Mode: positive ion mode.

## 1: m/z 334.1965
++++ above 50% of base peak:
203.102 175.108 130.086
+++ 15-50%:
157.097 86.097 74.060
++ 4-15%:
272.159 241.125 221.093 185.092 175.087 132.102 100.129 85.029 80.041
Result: Tentatively Thr-Thr-Leu, CC(C)CC(NC(=O)C(NC(=O)C(N)C(C)O)C(C)O)C(=O)O or a related isomer (C14H27N3O6, [M+H]+). (p = 0.51). tR 59 s.
Peak formulas, by exact mass: 74.060: C3H8NO+; 85.029: C4H5O2+; 86.097: C5H12N+; 130.086: C6H12NO2+; 132.102: C6H14NO2+; 157.097: C7H13N2O2+ (C7H15NO4 lost); 175.087: C10H11N2O+ (C4H17NO5 lost); 175.108: C7H15N2O3+ (C7H13NO3 lost); 185.092: C8H13N2O3+ (C6H15NO3 lost); 203.102: C8H15N2O4+ (C6H13NO2 lost); 221.093: C11H13N2O3+ (C3H15NO3 lost); 272.159: C12H22N3O4+ (C2H6O2 lost)
Possible structures for C14H27N3O6 [M+H]+ (probability): Thr-Thr-Leu, CC(C)CC(NC(=O)C(NC(=O)C(N)C(C)O)C(C)O)C(=O)O: 0.15; Thr-Thr-Ile, CCC(C)C(NC(=O)C(NC(=O)C(N)C(C)O)C(C)O)C(=O)O: 0.11; other: 0.74

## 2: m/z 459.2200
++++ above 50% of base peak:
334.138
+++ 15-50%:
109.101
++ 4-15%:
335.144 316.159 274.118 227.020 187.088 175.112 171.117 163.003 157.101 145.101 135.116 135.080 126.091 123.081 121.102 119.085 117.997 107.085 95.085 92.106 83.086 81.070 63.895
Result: Low-mass fragments fit 171.117 C13H15+, 157.101 C12H13+, 145.101 C11H13+, 135.116 C10H15+, 126.091 C7H12NO+, 123.081 C8H11O+, 121.102 C9H13+, 119.085 C9H11+, 109.101 C8H13+, 107.085 C8H11+, 95.085 C7H11+, 83.086 C6H11+, 81.070 C6H9+. Formula: undetermined. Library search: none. tR 248 s.

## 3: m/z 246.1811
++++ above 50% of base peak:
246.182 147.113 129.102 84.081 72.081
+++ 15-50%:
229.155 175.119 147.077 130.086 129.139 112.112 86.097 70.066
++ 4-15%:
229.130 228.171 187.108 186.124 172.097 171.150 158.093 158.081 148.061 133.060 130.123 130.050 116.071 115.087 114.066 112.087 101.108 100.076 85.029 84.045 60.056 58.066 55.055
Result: Tentatively Valyllysine, CC(C)C(N)C(=O)NC(CCCCN)C(=O)O or a related isomer (C11H23N3O3, [M+H]+). (p = 0.56). tR 15 s.
Peak formulas, by exact mass: 55.055: C4H7+ (C7H17N3O3 lost); 58.066: C3H8N+ (C8H16N2O3 lost); 70.066: C4H8N+ (C7H16N2O3 lost); 72.081: C4H10N+ (C7H14N2O3 lost); 84.045: C4H6NO+ (C7H18N2O2 lost); 84.081: C5H10N+ (C6H14N2O3 lost); 85.029: C4H5O2+ (C7H19N3O lost); 86.097: C5H12N+ (C6H12N2O3 lost); 100.076: C5H10NO+ (C6H14N2O2 lost); 101.108: C5H13N2+ (C6H11NO3 lost); 112.087: C5H10N3+ (C6H14O3 lost); 112.112: C7H14N+ (C4H10N2O3 lost); 114.066: C4H8N3O+ (C7H16O2 lost); 115.087: C5H11N2O+ (C6H13NO2 lost); 116.071: C5H10NO2+ (C6H14N2O lost); 129.102: C6H13N2O+ (C5H11NO2 lost); 129.139: C7H17N2+ (C4H7NO3 lost); 130.050: C5H8NO3+ (C6H16N2 lost); 130.086: C6H12NO2+ (C5H12N2O lost); 130.123: C7H16NO+ (C4H8N2O2 lost); 133.060: C4H9N2O3+ (C7H15N lost); 147.077: C5H11N2O3+ (C6H13N lost); 147.113: C6H15N2O2+ (C5H9NO lost); 158.081: C7H12NO3+ (C4H12N2 lost); 158.093: C6H12N3O2+ (C5H12O lost); 171.150: C9H19N2O+ (C2H5NO2 lost); 172.097: C8H14NO3+ (C3H10N2 lost); 186.124: C8H16N3O2+ (C3H8O lost); 187.108: C8H15N2O3+ (C3H9N lost); 228.171: C11H22N3O2+ (H2O lost); 229.155: C11H21N2O3+ (NH3 lost); 246.182: precursor
Possible structures for C11H23N3O3 [M+H]+ (probability): Valyllysine, CC(C)C(N)C(=O)NC(CCCCN)C(=O)O: 0.56; other: 0.44

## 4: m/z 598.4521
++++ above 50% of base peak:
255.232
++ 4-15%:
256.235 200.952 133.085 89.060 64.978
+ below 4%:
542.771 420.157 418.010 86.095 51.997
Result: Low-mass fragments fit 89.060 C4H9O2+. Ranked ion formulas (unconfirmed): C30H64NO10+, score 0.38. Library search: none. tR 447 s.

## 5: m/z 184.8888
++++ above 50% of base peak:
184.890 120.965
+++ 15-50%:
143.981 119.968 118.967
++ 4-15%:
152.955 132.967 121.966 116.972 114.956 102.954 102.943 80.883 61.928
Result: Likely inorganic or metal-containing ion. (p = 0.80). tR 524 s.

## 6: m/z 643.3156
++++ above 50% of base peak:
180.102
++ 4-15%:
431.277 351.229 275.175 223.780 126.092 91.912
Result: C33H47N4O7S+; most likely C33H46N4O7S as [M+H]+. No structure assigned. Class: Tetrapyrroles and derivatives. A better scan would help confirm this. (p = 0.82). tR 270 s.
Peak formulas, by exact mass: 126.092: C7H12NO+; 180.102: C10H14NO2+; 275.175: C16H23N2O2+; 351.229: C19H31N2O4+

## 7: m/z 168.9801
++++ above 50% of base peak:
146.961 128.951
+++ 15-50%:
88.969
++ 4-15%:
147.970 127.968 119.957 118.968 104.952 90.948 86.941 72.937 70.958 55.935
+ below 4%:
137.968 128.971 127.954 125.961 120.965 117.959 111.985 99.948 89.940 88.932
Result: Likely inorganic or metal-containing ion. (p = 0.80). tR 714 s.

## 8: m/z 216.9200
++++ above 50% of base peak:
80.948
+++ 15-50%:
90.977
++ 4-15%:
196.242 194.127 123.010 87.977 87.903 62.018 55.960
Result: Likely inorganic or metal-containing ion. (p = 0.65). tR 636 s.

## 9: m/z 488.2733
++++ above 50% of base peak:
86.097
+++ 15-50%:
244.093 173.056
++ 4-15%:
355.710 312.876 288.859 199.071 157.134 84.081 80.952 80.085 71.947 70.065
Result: C21H38N5O8+; most likely C21H37N5O8 as [M+H]+. No structure assigned. (p = 0.83). tR 164 s.
Peak formulas, by exact mass: 70.065: C4H8N+; 84.081: C5H10N+; 86.097: C5H12N+; 157.134: C8H17N2O+; 173.056: C6H9N2O4+; 199.071: C8H11N2O4+; 244.093: C9H14N3O5+

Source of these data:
Organism: Rattus norvegicus
Acquired on: Q Exactive
Study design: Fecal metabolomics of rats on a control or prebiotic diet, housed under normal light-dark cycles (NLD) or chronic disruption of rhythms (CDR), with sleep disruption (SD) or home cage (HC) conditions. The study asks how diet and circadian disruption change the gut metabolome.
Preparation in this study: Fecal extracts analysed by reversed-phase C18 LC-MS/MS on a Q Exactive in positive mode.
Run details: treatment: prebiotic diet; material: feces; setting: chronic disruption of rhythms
Title: ONR Primary - Rat - fecal
Repository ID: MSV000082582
